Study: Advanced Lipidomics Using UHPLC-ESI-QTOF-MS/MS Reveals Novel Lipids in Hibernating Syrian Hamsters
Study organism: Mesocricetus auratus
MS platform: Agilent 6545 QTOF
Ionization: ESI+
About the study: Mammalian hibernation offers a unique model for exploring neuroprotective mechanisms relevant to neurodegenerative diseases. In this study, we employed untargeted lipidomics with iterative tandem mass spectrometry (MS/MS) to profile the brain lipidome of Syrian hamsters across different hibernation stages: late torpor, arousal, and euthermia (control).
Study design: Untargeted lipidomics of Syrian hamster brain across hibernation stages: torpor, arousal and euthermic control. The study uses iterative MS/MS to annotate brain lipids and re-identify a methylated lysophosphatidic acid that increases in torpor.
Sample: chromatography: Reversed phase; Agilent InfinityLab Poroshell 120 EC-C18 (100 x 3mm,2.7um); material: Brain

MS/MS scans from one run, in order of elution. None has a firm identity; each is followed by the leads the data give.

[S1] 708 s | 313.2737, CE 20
m/z: 57.033 Int.: 217 [C3H5O+]
m/z: 57.070 Int.: 489 [C4H9+]
m/z: 69.068 Int.: 288 [C5H9+]
m/z: 83.085 Int.: 480 [C6H11+]
m/z: 95.086 Int.: 424 [C7H11+]
m/z: 103.039 Int.: 433 [C4H7O3+]
m/z: 105.030 Int.: 999
m/z: 171.116 Int.: 282
m/z: 182.091 Int.: 254
m/z: 257.248 Int.: 344 [C16H33O2+ (C3H4O lost)]
Ion formula probably C19H37O3+.

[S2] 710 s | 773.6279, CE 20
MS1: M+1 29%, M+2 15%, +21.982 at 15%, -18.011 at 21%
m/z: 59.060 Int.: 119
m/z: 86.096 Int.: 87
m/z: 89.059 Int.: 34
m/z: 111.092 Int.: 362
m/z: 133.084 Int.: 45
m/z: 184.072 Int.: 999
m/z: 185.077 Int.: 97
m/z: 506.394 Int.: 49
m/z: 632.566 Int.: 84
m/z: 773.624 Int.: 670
By mass alone: 111.092 C6H11N2+, 86.096 C5H12N+, 59.060 C2H7N2+. No confident formula. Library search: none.

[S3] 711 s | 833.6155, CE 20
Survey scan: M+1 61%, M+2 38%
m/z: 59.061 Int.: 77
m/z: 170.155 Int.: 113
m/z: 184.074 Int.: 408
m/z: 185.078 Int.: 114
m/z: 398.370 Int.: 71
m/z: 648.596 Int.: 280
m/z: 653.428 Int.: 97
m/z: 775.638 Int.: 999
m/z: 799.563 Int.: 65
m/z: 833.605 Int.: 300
By mass alone: 170.155 C10H20NO+, 59.061 C2H7N2+. No confident formula. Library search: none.

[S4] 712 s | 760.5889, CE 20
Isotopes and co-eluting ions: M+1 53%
m/z: 59.059 Int.: 472
m/z: 89.056 Int.: 250
m/z: 127.074 Int.: 425 [C7H11O2+]
m/z: 184.073 Int.: 999 [C5H15NO4P+]
m/z: 199.070 Int.: 194
m/z: 244.189 Int.: 204 [C13H26NO3+]
m/z: 281.047 Int.: 228
m/z: 301.053 Int.: 278
m/z: 619.571 Int.: 503 [C40H75O4+ (C2H8NO4P lost)]
m/z: 760.587 Int.: 960 [C42H83NO8P+ precursor]
Ion formula probably C42H83NO8P+. Likely class: Glycerophospholipids.

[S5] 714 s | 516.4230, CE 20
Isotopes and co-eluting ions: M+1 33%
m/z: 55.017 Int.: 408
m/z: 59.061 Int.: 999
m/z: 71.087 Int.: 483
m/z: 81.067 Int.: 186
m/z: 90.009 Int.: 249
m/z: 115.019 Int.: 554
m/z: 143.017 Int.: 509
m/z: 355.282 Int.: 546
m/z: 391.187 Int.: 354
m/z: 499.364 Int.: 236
By mass alone: 71.087 C5H11+, 59.061 C2H7N2+, 55.017 C3H3O+. No confident formula. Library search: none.

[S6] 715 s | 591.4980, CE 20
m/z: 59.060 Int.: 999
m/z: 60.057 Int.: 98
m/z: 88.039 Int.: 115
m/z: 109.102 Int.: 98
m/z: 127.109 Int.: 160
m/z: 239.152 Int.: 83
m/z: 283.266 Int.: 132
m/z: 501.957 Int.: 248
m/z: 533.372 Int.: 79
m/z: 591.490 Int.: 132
By mass alone: 109.102 C8H13+, 88.039 C3H6NO2+, 59.060 C2H7N2+. No confident formula. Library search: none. The spectrum may be mixed.

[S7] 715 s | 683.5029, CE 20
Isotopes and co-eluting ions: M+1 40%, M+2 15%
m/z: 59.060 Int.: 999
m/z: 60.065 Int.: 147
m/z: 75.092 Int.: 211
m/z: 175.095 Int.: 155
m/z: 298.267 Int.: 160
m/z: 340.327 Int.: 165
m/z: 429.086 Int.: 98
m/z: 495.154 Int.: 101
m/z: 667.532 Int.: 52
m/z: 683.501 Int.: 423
Ion formula C41H72KO5+; adduct and structure open. This ion alone may not settle the call. Some main peaks are unassigned, so the spectrum may be mixed.

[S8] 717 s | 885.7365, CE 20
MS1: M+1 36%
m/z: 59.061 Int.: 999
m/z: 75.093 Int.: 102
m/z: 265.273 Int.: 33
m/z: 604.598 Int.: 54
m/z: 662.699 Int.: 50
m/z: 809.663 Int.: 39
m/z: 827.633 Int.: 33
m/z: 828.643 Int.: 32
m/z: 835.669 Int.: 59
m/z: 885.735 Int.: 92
By mass alone: 75.093 C3H11N2+, 59.061 C2H7N2+. No confident formula. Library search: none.

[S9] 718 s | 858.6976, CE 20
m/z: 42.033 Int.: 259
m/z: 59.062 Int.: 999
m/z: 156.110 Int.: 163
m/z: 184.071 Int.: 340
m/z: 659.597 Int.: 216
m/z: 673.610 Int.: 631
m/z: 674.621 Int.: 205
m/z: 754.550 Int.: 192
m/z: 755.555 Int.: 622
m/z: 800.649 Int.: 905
By mass alone: 59.062 C2H7N2+, 42.033 C2H4N+. No confident formula. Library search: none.

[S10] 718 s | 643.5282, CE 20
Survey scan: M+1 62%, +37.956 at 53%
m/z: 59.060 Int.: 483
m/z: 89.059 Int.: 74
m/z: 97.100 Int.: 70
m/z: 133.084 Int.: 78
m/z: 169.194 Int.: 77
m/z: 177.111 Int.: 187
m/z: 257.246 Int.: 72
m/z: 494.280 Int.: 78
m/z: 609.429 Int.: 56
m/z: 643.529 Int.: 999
Ion formula probably C39H72NaO5+.

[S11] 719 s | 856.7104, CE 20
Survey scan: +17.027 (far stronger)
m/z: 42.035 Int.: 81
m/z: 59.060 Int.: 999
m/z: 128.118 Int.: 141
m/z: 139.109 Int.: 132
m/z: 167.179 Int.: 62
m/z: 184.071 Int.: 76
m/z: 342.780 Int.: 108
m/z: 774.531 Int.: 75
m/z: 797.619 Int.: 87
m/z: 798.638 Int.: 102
By mass alone: 167.179 C12H23+, 59.060 C2H7N2+, 42.035 C2H4N+. No confident formula. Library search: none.

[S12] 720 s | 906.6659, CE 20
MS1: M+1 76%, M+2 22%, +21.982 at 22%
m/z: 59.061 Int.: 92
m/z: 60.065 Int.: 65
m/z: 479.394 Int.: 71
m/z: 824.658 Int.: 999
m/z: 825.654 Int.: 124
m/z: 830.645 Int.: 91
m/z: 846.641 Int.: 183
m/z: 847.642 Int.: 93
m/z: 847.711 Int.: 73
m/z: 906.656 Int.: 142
Mass differences fit C2H4O2 to 846.641. By mass alone: 59.061 C2H7N2+. No confident formula. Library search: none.

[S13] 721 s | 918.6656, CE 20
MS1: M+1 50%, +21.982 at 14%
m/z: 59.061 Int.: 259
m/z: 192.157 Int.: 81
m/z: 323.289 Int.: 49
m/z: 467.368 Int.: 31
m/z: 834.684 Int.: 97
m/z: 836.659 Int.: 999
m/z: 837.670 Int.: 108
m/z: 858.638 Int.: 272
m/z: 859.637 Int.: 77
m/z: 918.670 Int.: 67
Mass differences fit C2H4O2 to 858.638. By mass alone: 59.061 C2H7N2+. No confident formula. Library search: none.

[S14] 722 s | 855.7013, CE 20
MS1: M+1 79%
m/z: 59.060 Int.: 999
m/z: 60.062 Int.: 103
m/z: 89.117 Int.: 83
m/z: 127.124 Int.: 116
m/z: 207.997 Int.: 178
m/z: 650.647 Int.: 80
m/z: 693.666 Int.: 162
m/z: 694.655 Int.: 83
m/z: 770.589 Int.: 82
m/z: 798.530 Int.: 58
By mass alone: 127.124 C7H15N2+, 59.060 C2H7N2+. No confident formula. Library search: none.

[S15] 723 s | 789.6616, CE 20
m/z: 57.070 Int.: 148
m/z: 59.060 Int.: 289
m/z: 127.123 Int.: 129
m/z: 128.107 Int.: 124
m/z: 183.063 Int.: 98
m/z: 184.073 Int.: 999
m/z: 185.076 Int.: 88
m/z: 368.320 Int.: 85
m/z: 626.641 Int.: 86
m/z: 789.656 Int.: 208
By mass alone: 127.123 C7H15N2+, 59.060 C2H7N2+, 57.070 C4H9+. No confident formula. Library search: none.
